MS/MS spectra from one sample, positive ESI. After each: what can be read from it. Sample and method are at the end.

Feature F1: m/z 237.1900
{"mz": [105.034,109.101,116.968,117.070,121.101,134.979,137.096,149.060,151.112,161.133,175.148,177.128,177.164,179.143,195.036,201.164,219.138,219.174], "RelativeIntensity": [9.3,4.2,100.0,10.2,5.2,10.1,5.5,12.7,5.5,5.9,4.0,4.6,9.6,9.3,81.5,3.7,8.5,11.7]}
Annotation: No confident match or formula. tR 7.7 min.

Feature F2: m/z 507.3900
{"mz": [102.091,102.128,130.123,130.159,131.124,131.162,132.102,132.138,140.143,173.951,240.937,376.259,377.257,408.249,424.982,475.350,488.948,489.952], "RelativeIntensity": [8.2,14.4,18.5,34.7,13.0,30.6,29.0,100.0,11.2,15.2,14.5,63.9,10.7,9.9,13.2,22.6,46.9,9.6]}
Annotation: Low-mass fragments fit 140.143 C9H18N+, 132.138 C7H18NO+, 130.159 C8H20N+, 102.128 C6H16N+. tR 8.8 min.

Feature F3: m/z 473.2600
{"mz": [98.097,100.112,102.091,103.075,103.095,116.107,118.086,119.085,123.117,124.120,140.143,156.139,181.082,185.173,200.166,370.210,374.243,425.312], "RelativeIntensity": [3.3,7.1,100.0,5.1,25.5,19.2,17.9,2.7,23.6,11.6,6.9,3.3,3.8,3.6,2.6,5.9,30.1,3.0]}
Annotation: Low-mass fragments fit 140.143 C9H18N+, 123.117 C9H15+, 118.086 C5H12NO2+, 100.112 C6H14N+. tR 8.9 min.

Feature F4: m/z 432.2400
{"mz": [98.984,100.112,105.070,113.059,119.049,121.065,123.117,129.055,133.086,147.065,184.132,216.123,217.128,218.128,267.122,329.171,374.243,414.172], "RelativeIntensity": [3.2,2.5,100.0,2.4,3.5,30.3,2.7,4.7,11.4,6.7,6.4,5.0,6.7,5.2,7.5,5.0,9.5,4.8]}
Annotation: Ion formula probably C24H34NO6+. tR 9.1 min.
Fragment ions: 267.122 C14H19O5+; 216.123 C10H18NO4+; 184.132 C10H18NO2+; 147.065 C6H11O4+; 129.055 C6H9O3+; 121.065 C8H9O+; 105.070 C8H9+
Possible structures for C24H30O6 [M+NH4]+ (probability): Cc1ccc(C2OC3COC(c4ccc(C(C)C)cc4)OC3C(C(O)CO)O2)cc1 (in silico): 11%; something else: 89%

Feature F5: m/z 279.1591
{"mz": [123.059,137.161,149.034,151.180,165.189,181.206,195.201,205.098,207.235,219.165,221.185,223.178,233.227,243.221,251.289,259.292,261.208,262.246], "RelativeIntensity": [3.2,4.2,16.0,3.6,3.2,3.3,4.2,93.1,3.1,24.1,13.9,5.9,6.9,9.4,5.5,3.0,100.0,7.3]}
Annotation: Composition C16H23O4+; not identified further. A better scan would help confirm this. Much of the strong signal is not assigned to this ion. tR 9.1 min.

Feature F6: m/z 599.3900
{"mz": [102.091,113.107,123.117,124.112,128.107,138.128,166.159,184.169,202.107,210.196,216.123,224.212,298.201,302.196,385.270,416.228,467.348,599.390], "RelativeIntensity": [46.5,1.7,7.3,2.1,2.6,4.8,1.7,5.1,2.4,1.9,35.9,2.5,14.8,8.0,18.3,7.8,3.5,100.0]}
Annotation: Low-mass fragments fit 138.128 C9H16N+, 123.117 C9H15+. tR 9.2 min.

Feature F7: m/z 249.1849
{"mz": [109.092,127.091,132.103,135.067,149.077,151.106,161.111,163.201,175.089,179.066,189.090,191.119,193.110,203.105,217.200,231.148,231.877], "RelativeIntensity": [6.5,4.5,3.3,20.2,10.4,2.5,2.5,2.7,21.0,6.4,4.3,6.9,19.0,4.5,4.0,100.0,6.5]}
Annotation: Composition C16H25O2+; not identified further. A better scan would help confirm this. Much of the strong signal is not assigned to this ion. tR 9.4 min.

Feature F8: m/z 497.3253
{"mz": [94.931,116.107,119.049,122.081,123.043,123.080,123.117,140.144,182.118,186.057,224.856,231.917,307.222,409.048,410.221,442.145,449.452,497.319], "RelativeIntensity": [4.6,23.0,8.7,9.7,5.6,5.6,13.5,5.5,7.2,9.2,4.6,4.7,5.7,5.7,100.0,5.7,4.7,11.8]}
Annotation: Low-mass fragments fit 140.144 C9H18N+, 123.117 C9H15+, 122.081 C4H12NO3+. tR 9.4 min.

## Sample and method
Organism: Homo sapiens
Mass spectrometer: LTQ Orbitrap Velos
Preparation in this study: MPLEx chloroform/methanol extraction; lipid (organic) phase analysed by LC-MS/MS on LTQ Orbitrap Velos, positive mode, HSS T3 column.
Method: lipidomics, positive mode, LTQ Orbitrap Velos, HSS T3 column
Extract: MPLEx chloroform/methanol, organic phase
Time: 36 h
Material: primary human airway epithelial cells
Treatment: mock infection
Dataset: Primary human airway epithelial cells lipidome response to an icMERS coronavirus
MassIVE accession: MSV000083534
